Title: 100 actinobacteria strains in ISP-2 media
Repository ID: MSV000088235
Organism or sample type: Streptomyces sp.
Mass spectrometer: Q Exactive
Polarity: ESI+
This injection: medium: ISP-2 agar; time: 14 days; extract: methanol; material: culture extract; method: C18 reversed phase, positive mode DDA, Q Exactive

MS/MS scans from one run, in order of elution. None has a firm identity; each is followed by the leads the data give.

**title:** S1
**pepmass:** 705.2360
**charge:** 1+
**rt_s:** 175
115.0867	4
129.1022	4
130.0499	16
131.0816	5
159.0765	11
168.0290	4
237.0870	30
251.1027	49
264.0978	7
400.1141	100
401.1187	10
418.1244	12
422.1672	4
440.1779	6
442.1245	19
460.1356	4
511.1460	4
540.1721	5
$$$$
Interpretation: By mass alone: 159.0765 C6H11N2O3+, 130.0499 C5H8NO3+.

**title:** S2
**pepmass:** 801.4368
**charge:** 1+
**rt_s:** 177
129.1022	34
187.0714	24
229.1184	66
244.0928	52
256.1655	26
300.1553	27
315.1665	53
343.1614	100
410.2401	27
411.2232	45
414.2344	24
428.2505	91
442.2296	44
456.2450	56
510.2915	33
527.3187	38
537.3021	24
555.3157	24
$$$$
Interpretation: Unassigned.

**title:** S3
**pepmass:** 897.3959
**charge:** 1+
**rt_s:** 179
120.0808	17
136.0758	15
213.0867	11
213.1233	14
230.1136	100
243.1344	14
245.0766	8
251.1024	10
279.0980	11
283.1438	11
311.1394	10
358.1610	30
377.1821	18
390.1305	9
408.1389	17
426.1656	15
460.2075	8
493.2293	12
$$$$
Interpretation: By mass alone: 136.0758 C8H10NO+, 120.0808 C8H10N+.

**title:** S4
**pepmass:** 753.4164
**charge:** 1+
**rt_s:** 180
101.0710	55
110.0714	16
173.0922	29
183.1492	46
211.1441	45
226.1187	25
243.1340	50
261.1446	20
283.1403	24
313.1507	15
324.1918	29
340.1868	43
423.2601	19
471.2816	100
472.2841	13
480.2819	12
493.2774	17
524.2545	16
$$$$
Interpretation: By mass alone: 173.0922 C7H13N2O3+, 101.0710 C4H9N2O+.

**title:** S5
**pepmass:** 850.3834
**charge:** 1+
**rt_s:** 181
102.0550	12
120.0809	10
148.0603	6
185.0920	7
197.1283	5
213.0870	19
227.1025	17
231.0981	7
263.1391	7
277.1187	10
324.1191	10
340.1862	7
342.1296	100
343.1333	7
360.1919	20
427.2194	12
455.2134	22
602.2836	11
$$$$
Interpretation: By mass alone: 120.0809 C8H10N+, 102.0550 C4H8NO2+.

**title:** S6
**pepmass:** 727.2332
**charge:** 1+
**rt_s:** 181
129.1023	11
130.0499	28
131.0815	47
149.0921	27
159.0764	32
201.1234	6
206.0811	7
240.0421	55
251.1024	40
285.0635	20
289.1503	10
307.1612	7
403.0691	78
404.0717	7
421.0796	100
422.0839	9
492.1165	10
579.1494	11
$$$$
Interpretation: By mass alone: 159.0764 C6H11N2O3+, 149.0921 C5H13N2O3+, 131.0815 C5H11N2O2+, 130.0499 C5H8NO3+, 129.1023 C6H13N2O+.

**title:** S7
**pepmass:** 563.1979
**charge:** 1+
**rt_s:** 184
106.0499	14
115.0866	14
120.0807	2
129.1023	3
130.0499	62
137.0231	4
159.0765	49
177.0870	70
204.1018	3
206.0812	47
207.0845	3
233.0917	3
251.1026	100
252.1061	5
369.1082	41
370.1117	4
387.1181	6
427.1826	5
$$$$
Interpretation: By mass alone: 159.0765 C6H11N2O3+, 130.0499 C5H8NO3+, 115.0866 C5H11N2O+, 106.0499 C3H8NO3+.

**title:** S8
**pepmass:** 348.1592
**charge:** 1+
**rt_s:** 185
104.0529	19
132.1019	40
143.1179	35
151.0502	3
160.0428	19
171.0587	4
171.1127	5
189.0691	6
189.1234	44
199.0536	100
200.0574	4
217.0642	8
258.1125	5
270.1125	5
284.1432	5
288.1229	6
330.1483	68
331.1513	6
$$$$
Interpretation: Ion formula probably C14H26N3O5S+.
Chance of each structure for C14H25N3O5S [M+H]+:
- CCC(C)C(NC(=O)CNC(=O)C(CCSC)NC=O)C(=O)O (in silico) (0.10)
- CCC(C)C(NC(=O)C(CS)NC(=O)C1NCCC1O)C(=O)O (in silico) (0.03)
- none of these (0.87)
Fragment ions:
- 104.0529 C4H10NS+
- 132.1019 C6H14NO2+
- 143.1179 C7H15N2O+
- 160.0428 C6H10NO2S+ (C8H16N2O3 lost)
- 171.1127 C8H15N2O2+ (C6H11NO3S lost)
- 189.0691 C7H13N2O2S+ (C7H13NO3 lost)
- 189.1234 C8H17N2O3+ (C6H9NO2S lost)
- 199.0536 C8H11N2O2S+ (C6H15NO3 lost)
- 217.0642 C8H13N2O3S+ (C6H13NO2 lost)
- 258.1125 C7H20N3O5S+ (C7H6 lost)
- 270.1125 C8H20N3O5S+ (C6H6 lost)
- 284.1432 C13H22N3O2S+ (CH2O2 + H2O lost)
- 330.1483 C14H24N3O4S+ (H2O lost)
